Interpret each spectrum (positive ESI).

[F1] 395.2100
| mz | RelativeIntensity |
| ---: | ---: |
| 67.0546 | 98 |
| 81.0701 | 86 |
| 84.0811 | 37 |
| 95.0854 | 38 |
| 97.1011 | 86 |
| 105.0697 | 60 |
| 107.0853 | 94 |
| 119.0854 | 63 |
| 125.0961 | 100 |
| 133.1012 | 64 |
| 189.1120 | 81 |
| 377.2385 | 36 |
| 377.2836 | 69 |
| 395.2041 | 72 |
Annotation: Small ions: 133.1012 C10H13+, 125.0961 C8H13O+, 119.0854 C9H11+, 107.0853 C8H11+, 105.0697 C8H9+, 97.1011 C7H13+, 95.0854 C7H11+, 84.0811 C5H10N+, 81.0701 C6H9+, 67.0546 C5H7+. Commonly read as 84.0811 (lysine or pipecolate immonium), though other structures fit. No formula scored well. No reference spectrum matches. tR 4.0 min.

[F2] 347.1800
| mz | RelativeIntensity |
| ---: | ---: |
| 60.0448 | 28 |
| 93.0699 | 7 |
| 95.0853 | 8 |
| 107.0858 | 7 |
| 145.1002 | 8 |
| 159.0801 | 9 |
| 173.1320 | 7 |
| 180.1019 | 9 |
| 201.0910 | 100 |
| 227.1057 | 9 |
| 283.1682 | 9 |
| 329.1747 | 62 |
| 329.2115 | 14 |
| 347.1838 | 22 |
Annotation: Small ions: 173.1320 C13H17+, 107.0858 C8H11+, 95.0853 C7H11+, 93.0699 C7H9+, 60.0448 C2H6NO+. No formula scored well. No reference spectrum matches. tR 4.0 min.

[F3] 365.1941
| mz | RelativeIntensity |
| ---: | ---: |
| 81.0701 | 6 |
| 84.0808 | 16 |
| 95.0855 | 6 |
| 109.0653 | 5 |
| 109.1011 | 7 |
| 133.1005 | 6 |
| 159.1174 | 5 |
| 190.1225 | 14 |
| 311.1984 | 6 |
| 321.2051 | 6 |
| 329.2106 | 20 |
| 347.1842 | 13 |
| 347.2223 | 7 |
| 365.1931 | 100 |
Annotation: Precursor loses H2O to 347.1842, CO2 to 321.2051. Small ions: 159.1174 C12H15+, 133.1005 C10H13+, 109.1011 C8H13+, 109.0653 C7H9O+, 95.0855 C7H11+, 84.0808 C5H10N+, 81.0701 C6H9+. Commonly read as 84.0808 (lysine or pipecolate immonium), though other structures fit. No formula scored well. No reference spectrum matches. tR 4.0 min.

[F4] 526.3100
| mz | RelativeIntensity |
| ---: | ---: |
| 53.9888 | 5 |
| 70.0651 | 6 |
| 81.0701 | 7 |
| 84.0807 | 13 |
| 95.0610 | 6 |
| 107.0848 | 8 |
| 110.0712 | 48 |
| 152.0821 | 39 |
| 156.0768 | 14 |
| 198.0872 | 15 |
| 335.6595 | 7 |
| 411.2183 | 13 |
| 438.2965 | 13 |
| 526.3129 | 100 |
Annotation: C26H44N3O8+; most likely C26H43N3O8 as [M+H]+. No structure assigned. This scan alone may not settle the call. tR 4.0 min.
Peaks: 70.0651: C4H8N+; 81.0701: C6H9+; 84.0807: C5H10N+; 95.0610: C5H7N2+; 107.0848: C8H11+; 110.0712: C5H8N3+; 152.0821: C7H10N3O+; 156.0768: C6H10N3O2+; 198.0872: C8H12N3O3+; 411.2183: C25H31O5+; 438.2965: C23H40N3O5+ loss of C3H4O3; 526.3129: C26H44N3O8+ (precursor)

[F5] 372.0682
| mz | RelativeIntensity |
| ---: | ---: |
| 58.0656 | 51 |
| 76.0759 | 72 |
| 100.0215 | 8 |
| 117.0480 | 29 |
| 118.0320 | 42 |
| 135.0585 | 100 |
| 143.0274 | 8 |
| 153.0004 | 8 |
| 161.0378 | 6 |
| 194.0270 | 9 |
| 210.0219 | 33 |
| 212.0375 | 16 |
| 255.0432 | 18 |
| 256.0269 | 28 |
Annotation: C14H18N3O5S2+; most likely C14H17N3O5S2 as [M+H]+. No structure assigned. Likely class: Benzothiazines. tR 4.0 min.
Peaks: 58.0656: C3H8N+; 76.0759: C3H10NO+; 100.0215: C4H6NS+; 117.0480: C4H9N2S+; 118.0320: C4H8NOS+; 135.0585: C4H11N2OS+; 143.0274: C5H7N2OS+; 153.0004: C7H5O2S+; 194.0270: C9H8NO2S+; 210.0219: C9H8NO3S+; 212.0375: C9H10NO3S+; 255.0432: C10H11N2O4S+; 256.0269: C10H10NO5S+
Candidates for C14H17N3O5S2 [M+H]+, with the chance of each: CC(O)CNC(=S)NC(=O)C1=C(O)c2ccccc2S(=O)(=O)N1C (in silico) (0.12); something else (0.88)

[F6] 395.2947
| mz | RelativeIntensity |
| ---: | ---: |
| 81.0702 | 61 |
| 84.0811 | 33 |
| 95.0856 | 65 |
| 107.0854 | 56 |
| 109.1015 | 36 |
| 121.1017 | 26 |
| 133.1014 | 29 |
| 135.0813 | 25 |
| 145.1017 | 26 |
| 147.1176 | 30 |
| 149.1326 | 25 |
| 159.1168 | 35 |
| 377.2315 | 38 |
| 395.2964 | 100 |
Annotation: Small ions: 159.1168 C12H15+, 149.1326 C11H17+, 145.1017 C11H13+, 133.1014 C10H13+, 121.1017 C9H13+, 109.1015 C8H13+, 107.0854 C8H11+, 95.0856 C7H11+, 84.0811 C5H10N+, 81.0702 C6H9+. Commonly read as 84.0811 (lysine or pipecolate immonium), though other structures fit. No formula scored well. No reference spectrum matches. tR 4.0 min.

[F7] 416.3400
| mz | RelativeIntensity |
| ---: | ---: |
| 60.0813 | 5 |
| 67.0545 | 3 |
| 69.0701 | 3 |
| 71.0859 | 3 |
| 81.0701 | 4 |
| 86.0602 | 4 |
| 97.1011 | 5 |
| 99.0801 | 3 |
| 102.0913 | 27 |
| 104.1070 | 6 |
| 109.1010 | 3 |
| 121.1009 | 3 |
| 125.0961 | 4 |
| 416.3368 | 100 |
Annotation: Small ions: 125.0961 C8H13O+, 121.1009 C9H13+, 109.1010 C8H13+, 104.1070 C5H14NO+, 102.0913 C5H12NO+, 97.1011 C7H13+, 86.0602 C4H8NO+, 81.0701 C6H9+, 71.0859 C5H11+, 69.0701 C5H9+, 67.0545 C5H7+, 60.0813 C3H10N+. Commonly read as 104.1070 (choline), though other structures fit. No formula scored well. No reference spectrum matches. tR 4.0 min.

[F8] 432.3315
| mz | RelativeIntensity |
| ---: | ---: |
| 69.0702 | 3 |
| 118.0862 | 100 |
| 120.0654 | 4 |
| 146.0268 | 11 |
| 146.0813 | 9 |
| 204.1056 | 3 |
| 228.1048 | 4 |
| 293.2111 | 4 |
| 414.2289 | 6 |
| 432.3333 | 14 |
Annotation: Tentative composition C23H46NO6+. The call may need more than this one scan. tR 4.0 min.

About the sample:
Source: Mus musculus
Mass spectrometer: Q Exactive
Method: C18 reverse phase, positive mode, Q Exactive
Latitude and longitude as deposited: 42.06 N, 87.67 W
Strain: C57BL/6N
Treatment: BBS (control)
Time: surgery
Material: stool
Sleep: ad libitum
Extract: methanol-water (1:1)
Title: ONR Primary - Stool
Repository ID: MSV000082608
